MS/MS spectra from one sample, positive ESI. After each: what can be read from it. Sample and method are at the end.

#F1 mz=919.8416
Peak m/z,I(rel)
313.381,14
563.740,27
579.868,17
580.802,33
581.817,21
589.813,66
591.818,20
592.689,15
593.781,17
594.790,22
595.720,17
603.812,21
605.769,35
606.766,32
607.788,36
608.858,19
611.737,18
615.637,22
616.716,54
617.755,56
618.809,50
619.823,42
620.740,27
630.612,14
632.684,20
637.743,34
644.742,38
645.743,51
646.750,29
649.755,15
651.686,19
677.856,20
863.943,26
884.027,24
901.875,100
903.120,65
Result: Ion formula probably C57H111N2O6+. This ion alone may not settle the call. It comes off at 71.9 min.

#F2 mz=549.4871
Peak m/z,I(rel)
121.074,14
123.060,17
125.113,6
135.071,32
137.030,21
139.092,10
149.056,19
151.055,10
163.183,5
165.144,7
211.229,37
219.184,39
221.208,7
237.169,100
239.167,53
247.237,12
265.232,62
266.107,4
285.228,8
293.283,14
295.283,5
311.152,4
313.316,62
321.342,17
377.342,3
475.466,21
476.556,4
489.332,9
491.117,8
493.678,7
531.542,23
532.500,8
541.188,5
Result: Composition C35H65O4+; not identified further. A better scan would help confirm this. Much of the strong signal is not assigned to this ion. It comes off at 71.8 min.

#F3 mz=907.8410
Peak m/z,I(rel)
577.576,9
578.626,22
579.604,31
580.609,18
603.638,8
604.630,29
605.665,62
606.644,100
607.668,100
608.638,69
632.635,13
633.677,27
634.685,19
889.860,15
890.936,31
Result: Ion formula probably C56H111N2O6+. This ion alone may not settle the call. It comes off at 71.9 min.

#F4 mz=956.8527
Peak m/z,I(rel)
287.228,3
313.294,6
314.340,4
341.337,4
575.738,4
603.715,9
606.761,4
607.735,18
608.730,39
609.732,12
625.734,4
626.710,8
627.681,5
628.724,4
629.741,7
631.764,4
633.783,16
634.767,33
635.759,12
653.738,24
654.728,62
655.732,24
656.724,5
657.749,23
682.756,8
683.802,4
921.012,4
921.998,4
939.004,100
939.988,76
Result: Ion formula probably C61H112NO6+. What was isolated is the M+2 isotope of that ion. It comes off at 71.9 min.

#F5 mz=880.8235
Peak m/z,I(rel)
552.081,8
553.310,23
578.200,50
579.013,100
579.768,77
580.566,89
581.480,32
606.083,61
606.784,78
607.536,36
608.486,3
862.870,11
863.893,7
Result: Ion formula probably C55H108NO6+. What was isolated is the M+2 isotope of that ion. It comes off at 71.8 min.

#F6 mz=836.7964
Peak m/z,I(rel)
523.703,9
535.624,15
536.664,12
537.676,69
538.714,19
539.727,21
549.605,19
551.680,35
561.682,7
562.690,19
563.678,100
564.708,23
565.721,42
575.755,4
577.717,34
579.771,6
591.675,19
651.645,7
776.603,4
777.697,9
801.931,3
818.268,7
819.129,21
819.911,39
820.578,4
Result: Ion formula probably C53H104NO5+. What was isolated is the M+2 isotope of that ion. It comes off at 71.8 min.

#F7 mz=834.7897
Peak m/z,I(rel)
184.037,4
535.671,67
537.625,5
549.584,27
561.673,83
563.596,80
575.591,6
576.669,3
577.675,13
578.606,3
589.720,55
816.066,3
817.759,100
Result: Ion formula probably C53H104NO5+. A better scan would help confirm this. It comes off at 71.7 min.

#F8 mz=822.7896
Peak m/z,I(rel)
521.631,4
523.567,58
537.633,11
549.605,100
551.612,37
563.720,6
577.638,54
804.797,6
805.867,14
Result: Ion formula probably C52H104NO5+. A better scan would help confirm this. It comes off at 72.0 min.

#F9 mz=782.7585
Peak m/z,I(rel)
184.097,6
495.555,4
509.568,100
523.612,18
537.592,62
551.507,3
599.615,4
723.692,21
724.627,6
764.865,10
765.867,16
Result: Ion formula probably C49H100NO5+. It comes off at 71.7 min.

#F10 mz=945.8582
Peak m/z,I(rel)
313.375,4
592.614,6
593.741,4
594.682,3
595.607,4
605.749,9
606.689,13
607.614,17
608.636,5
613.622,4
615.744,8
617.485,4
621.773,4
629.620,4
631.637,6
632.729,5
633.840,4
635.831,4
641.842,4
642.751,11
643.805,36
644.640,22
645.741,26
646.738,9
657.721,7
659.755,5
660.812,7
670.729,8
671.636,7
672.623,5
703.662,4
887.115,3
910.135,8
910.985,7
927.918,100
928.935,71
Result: Ion formula probably C59H113N2O6+. This ion alone may not settle the call. It comes off at 71.9 min.

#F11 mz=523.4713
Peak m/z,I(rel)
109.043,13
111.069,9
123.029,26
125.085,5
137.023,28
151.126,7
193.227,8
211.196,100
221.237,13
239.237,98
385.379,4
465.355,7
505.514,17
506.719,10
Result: Ion formula probably C33H63O4+. It comes off at 71.7 min.

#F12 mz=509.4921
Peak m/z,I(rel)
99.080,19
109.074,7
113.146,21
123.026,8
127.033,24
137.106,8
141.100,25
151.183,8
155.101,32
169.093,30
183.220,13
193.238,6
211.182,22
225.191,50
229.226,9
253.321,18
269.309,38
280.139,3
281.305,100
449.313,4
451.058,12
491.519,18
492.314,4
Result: Ion formula probably C33H65O3+. A better scan would help confirm this. Much of the strong signal is not assigned to this ion. It comes off at 71.7 min.

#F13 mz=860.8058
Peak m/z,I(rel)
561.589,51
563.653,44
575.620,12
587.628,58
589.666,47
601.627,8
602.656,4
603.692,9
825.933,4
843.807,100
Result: Ion formula probably C55H106NO5+. It comes off at 71.8 min.

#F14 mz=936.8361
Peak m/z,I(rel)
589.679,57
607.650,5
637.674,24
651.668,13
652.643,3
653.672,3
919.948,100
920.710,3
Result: Ion formula probably C61H110NO5+. A better scan would help confirm this. It comes off at 71.7 min.

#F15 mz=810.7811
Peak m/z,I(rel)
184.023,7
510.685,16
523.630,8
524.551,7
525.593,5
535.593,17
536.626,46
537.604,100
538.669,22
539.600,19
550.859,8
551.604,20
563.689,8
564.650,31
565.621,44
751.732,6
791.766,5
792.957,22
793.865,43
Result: Ion formula probably C51H102NO5+. What was isolated is the M+2 isotope of that ion. It comes off at 71.7 min.

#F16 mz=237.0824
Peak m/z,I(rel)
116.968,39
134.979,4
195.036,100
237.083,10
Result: Likely calcium adduct ion: CaC8H21O3S+. (p = 0.93). It comes off at 72.0 min.

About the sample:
Sample origin: Homo sapiens
Instrument: LTQ Orbitrap Velos
Study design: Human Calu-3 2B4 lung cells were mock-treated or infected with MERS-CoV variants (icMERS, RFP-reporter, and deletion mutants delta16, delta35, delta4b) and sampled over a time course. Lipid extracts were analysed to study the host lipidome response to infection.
Sample metadata: treatment: MERS-CoV delta4b mutant infection; material: Calu-3 2B4 cells; method: lipidomics, positive mode; time: 0 hours
Dataset: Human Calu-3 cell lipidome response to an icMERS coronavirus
